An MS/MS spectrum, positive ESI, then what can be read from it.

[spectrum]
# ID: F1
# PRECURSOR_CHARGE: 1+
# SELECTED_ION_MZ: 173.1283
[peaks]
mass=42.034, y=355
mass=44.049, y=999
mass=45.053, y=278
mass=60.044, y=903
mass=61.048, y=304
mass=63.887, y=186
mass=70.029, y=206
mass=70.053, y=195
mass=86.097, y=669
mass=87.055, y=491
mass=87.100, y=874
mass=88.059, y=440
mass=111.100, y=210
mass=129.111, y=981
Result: Tentative composition C8H17N2O2+. May be an in-source fragment. Confidence 0.65. Observed at 7.3 min. Energy setting: 50.
Peak assignments: m/z 42.034 C2H4N+; m/z 44.049 C2H6N+; m/z 60.044 C2H6NO+; m/z 70.029 C3H4NO+; m/z 86.097 C5H12N+ loss of C3H5NO2; m/z 87.055 C3H7N2O+ loss of C5H10O

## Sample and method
Instrument: Thermo Orbitrap Exploris 240
This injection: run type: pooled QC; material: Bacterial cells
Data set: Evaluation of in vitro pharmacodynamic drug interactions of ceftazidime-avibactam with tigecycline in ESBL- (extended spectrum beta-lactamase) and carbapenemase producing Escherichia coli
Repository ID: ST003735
